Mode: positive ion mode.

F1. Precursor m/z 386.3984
282.3153:813[C19H40N+] 283.3185:141 284.3311:999[C19H42N+] 285.3343:169 300.3261:901[C19H42NO+ (C5H10O lost)] 301.3295:185 338.3808:59[C23H48N+ (CH4O2 lost)] 368.3870:224 369.3896:49
Interpretation: Likely formula C24H51NO2 ([M+H]+, ion C24H52NO2+). Confidence 0.72. tR 9.4 min.

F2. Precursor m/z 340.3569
95.0871:24 97.1036:22 109.1034:13 112.1124:15[C7H14N+] 114.0906:6 123.1187:6 137.1298:8 142.1235:5[C8H16NO+] 214.2243:8 238.2579:6 242.2429:8 266.2831:8 280.2967:8 283.3228:7 322.3465:123[C22H44N+ (H2O lost)] 323.3478:27 338.3417:36 340.3578:999[C22H46NO+ (precursor)]
Interpretation: Likely formula C22H45NO ([M+H]+, ion C22H46NO+). Confidence 0.87. tR 9.4 min.
Candidates for C22H45NO [M+H]+, with the chance of each: 2-[[(Z)-icos-11-enyl]amino]ethanol, CCCCCCCCC=CCCCCCCCCCCNCCO 0.28; 3-(nonadec-1-enylamino)propan-1-ol, CCCCCCCCCCCCCCCCCC=CNCCCO 0.06; CCCCCCCCCCCCCCCCC1CCC(O)C(C)N1 (in silico) 0.03; none of these 0.63

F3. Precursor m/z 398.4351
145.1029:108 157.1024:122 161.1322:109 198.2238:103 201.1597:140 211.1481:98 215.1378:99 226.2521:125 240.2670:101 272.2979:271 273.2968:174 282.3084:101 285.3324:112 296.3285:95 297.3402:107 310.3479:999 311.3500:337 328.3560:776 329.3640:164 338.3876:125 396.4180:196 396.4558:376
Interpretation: Best ion formula, uncertain: C26H56NO+. A better scan would help confirm this. tR 9.4 min.

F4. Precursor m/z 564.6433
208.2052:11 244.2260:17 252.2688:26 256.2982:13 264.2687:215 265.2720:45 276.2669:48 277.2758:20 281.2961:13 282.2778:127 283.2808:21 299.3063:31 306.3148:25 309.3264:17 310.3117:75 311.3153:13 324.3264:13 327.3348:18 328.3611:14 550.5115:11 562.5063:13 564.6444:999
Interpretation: Ion formula C39H82N+; adduct and structure open. tR 9.4 min.

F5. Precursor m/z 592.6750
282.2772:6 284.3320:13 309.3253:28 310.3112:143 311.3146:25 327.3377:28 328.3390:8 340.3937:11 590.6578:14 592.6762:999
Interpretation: Best ion formula, uncertain: C41H86N+. tR 9.5 min.

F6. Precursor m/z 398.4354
107.0894:97 116.1103:126 147.1199:83 161.1347:55 170.1934:66 187.1472:73 229.1651:54 240.2733:62 254.2850:59[C17H36N+] 272.2916:98 282.3154:139[C19H40N+] 296.3339:96[C20H42N+] 310.3481:999[C21H44N+ (C5H12O lost)] 311.3466:195 312.3603:56 328.3582:529[C21H46NO+ (C5H10 lost)] 329.3660:112 338.3768:127 340.3573:69[C22H46NO+ (C4H10 lost)] 396.4211:278 396.4546:142 398.4356:287[C26H56NO+ (precursor)]
Interpretation: Best ion formula, uncertain: C26H56NO+. Confidence 0.84. tR 9.5 min.

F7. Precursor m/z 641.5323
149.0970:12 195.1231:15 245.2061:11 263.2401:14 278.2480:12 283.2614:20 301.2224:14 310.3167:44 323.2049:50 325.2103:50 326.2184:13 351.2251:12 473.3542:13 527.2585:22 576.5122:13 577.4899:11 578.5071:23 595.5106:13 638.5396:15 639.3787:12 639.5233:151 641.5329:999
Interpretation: By mass alone: 149.0970 C10H13O+. tR 9.5 min.

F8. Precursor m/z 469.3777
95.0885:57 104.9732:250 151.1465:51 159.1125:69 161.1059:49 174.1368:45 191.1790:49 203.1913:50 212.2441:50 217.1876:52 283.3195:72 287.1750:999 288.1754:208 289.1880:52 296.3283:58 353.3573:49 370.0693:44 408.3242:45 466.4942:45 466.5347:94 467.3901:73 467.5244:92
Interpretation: Tentative formulas, best first: C30H49N2O2+ (score 0.09, explains 28%). tR 9.5 min.

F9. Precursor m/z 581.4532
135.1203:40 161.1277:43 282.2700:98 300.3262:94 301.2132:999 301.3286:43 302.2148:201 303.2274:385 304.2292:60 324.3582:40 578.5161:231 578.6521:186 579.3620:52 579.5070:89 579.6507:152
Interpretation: Ion formula C36H62NaO4+; adduct and structure open. A better scan would help confirm this. tR 9.5 min.

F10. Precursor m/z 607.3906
327.0774:87[C18H16O4P+] 383.1407:319[C22H24O4P+] 384.1407:62 439.2028:681[C26H32O4P+] 440.2061:181 495.2642:999[C30H40O4P+] 496.2697:340 497.2698:53 551.3292:196[C34H48O4P+ (C4H8 lost)] 552.3268:112 604.5286:66
Interpretation: Likely formula C38H55O4P ([M+H]+, ion C38H56O4P+). Likely class: Organic phosphoric acids and derivatives. Confidence 0.84. tR 9.6 min.
Candidates for C38H55O4P [M+H]+, with the chance of each: CC(C)(C)c1ccc(OP(=O)(Oc2ccc(C(C)(C)C)cc2C(C)(C)C)Oc2ccc(C(C)(C)C)cc2C(C)(C)C)cc1 (in silico) 0.20; none of these 0.80

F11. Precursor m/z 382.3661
157.1015:60 163.1481:43[C12H19+] 268.3020:48[C18H38N+] 282.3146:999[C19H40N+] 283.3176:192 296.3306:72[C20H42N+ (C4H6O2 lost)] 298.3198:86 312.3197:156 313.3337:52 322.3467:94[C22H44N+ (C2H4O2 lost)] 340.3549:54 340.3978:53 341.3645:50 380.3886:171 380.4202:161 382.3708:68[C24H48NO2+ (precursor)]
Interpretation: Likely formula C24H47NO2 ([M+H]+, ion C24H48NO2+). Confidence 0.80. tR 9.6 min.

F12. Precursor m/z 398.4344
100.1109:44 212.2344:47 226.2548:59[C15H32N+] 244.2696:50 272.2902:44 282.3147:123[C19H40N+] 297.3343:43 300.3295:52 310.3466:999[C21H44N+ (C5H12O lost)] 311.3530:310 312.3553:46 328.3585:360[C21H46NO+ (C5H10 lost)] 329.3606:83 336.3635:60[C23H46N+ (C3H10O lost)] 338.3795:57[C23H48N+ (C3H8O lost)] 352.3592:66 354.3747:60[C23H48NO+ (C3H8 lost)] 396.4187:410 398.4377:127[C26H56NO+ (precursor)]
Interpretation: Ion formula C26H56NO+; adduct and structure open. A better scan would help confirm this. Confidence 0.91. tR 9.6 min.

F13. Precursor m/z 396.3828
310.3459:999[C21H44N+ (C4H6O2 lost)] 311.3486:255 312.3596:64 328.3549:113 336.3667:55 354.3756:110[C23H48NO+ (C2H2O lost)] 355.3755:46 394.4012:53
Interpretation: Best ion formula, uncertain: C25H50NO2+. A better scan would help confirm this. Confidence 0.88. tR 9.7 min.

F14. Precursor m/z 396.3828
310.3471:999[C21H44N+ (C4H6O2 lost)] 311.3489:192 328.3573:87[C21H46NO+ (C4H4O lost)] 336.3636:47[C23H46N+ (C2H4O2 lost)] 354.3722:187[C23H48NO+ (C2H2O lost)] 394.4025:78 396.3844:45[C25H50NO2+ (precursor)]
Interpretation: Best ion formula, uncertain: C25H50NO2+. Confidence 0.64. tR 9.7 min.

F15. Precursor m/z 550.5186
256.2636:268[C16H34NO+] 257.2689:40 259.2422:60[C19H31+] 276.2686:999[C19H34N+] 277.2717:227 294.2783:117[C19H36NO+]
Interpretation: Tentatively the lipid Cer 35:2;O2 (C35H67NO3, [M+H]+). Confidence 0.51. tR 9.7 min.

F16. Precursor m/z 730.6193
307.2622:999[C20H35O2+] 308.2660:202
Interpretation: Best ion formula, uncertain: C42H84NO8+. Confidence 0.60. tR 9.8 min.
Candidates for C42H80O8 [M+NH4]+, with the chance of each: CCCCCC=CCC=CCCCCCCCC(=O)OCCOCCOCCOCCOCCOCCOCCCCCCCCCCCC (in silico) 0.21; none of these 0.79

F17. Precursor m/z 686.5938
307.2626:999[C20H35O2+] 308.2661:218
Interpretation: Best ion formula, uncertain: C40H80NO7+. Confidence 0.60. tR 9.9 min.
Candidates for C40H76O7 [M+NH4]+, with the chance of each: CCCCCC=CCC=CCCCCCCCC(=O)OCCOCCOCCOCCOCCOCCCCCCCCCCCC (in silico) 0.19; none of these 0.81

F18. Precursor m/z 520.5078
180.1754:174[C12H22N+] 196.2042:79 208.2066:999[C14H26N+] 209.2108:257 226.2167:147[C14H28NO+] 264.2682:44[C18H34N+] 475.3934:43
Interpretation: Likely the lipid Cer 34:1;O2 (C34H67NO3, [M+H-H2O]+). Confidence 0.72. tR 9.9 min.

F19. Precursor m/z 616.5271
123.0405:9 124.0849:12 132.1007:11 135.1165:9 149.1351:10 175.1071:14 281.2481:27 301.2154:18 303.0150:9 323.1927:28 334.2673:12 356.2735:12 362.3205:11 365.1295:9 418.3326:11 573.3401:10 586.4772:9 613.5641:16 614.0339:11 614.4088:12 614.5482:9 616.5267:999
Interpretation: Best ion formula, uncertain: C37H71NNaO4+. Another ion of the same compound would help confirm this. tR 9.9 min.

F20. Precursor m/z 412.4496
100.1136:114 136.1200:61 257.3074:57 258.3122:54 270.3133:72 282.3163:999[C19H40N+] 283.3147:220 284.3304:346[C19H42N+] 285.3342:83 296.3320:67[C20H42N+] 300.3257:741[C19H42NO+] 301.3265:169 307.2685:54 310.3437:307 311.3524:71 312.3609:160 324.3615:68[C22H46N+ (C5H12O lost)] 325.3726:69 328.3594:140[C21H46NO+ (C6H12 lost)] 394.4404:55[C27H56N+ (H2O lost)] 410.4719:520 412.4503:210[C27H58NO+ (precursor)]
Interpretation: Best ion formula, uncertain: C27H58NO+. A better scan would help confirm this. Confidence 0.76. tR 10.0 min.

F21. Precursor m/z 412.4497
100.1109:56 109.0994:64 123.1178:53[C9H15+] 240.2706:81[C16H34N+] 254.2808:57 256.2911:72 268.2975:72 282.3166:737[C19H40N+] 283.3203:211 284.3280:413 285.3347:55 300.3258:999[C19H42NO+] 301.3321:129 307.2569:63 310.3445:334 311.3430:72 312.3595:138 324.3680:61 328.3582:230[C21H46NO+ (C6H12 lost)] 396.4172:101 410.4719:512 412.4466:151
Interpretation: Best ion formula, uncertain: C27H58NO+. A better scan would help confirm this. Confidence 0.76. tR 10.0 min.

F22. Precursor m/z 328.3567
174.1876:47 282.3150:999[C19H40N+ (C2H6O lost)] 283.3187:243 328.3531:107
Interpretation: Likely formula C21H45NO ([M+H]+, ion C21H46NO+). A better scan would help confirm this. Confidence 0.84. tR 10.1 min.

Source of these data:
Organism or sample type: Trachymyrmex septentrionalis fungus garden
Acquired on: maXis
Method: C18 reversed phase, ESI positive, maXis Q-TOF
Extract: dichloromethane:methanol 2:1
Material: ant trash material
Project: 3D Trachymyrmex septentrionalis fungus garden deconstruction
MassIVE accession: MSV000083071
